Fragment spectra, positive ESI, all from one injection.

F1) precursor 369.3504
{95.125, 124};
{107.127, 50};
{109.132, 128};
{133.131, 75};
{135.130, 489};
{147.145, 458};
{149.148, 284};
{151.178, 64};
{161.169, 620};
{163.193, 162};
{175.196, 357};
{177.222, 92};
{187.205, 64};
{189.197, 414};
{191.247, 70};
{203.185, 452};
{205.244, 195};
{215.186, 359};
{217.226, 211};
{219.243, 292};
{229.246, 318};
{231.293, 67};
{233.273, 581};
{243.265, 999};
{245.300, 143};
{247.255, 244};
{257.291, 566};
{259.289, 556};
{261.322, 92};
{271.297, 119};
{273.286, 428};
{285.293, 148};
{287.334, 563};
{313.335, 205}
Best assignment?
Composition C27H45+; not identified further. A better scan would help confirm this. Some main peaks are unassigned, so the spectrum may be mixed. RT = 1676 s

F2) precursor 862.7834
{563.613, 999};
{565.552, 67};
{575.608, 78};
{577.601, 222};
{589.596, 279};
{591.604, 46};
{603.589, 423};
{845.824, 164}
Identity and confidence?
Best ion formula, uncertain: C54H104NO6+. RT = 1677 s

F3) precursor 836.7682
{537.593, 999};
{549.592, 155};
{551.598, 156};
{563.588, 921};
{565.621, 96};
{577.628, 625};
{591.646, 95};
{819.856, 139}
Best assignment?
Composition C52H102NO6+; not identified further. A better scan would help confirm this. RT = 1681 s

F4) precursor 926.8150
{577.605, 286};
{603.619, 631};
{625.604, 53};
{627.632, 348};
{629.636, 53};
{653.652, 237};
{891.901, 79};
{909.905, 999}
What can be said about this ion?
Best ion formula, uncertain: C59H108NO6+. RT = 1681 s

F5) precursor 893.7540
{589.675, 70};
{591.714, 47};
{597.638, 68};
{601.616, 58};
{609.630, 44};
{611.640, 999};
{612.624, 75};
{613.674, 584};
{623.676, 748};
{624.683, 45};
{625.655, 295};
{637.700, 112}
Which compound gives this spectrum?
Composition C56H102NaO6+; not identified further. A better scan would help confirm this. RT = 1684 s

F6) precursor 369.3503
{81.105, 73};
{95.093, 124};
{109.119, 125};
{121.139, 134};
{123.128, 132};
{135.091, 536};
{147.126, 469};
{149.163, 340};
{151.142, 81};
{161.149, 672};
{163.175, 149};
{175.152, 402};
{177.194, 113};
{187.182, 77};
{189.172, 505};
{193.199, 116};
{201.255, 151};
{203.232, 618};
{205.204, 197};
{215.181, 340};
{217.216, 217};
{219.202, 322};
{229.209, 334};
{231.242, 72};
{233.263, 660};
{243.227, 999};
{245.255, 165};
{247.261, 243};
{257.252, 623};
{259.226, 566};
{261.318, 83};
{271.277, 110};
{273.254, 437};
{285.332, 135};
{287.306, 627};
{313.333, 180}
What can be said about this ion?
Best ion formula, uncertain: C27H45+. A better scan would help confirm this. Some main peaks are unassigned, so the spectrum may be mixed. RT = 1685 s

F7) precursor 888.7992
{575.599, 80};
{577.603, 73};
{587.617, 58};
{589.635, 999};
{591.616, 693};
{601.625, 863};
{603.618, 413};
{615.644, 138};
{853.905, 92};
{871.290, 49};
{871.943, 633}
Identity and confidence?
Best ion formula, uncertain: C56H106NO6+. RT = 1686 s

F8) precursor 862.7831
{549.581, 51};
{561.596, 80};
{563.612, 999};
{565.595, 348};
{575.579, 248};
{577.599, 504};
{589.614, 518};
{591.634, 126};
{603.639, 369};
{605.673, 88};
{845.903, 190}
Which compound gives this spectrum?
Best ion formula, uncertain: C54H104NO6+. RT = 1686 s

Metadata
Organism: Homo sapiens
Mass spectrometer: LTQ Velos ETD
Method: LC-MS/MS lipidomics, positive mode
Material: blood plasma
Study: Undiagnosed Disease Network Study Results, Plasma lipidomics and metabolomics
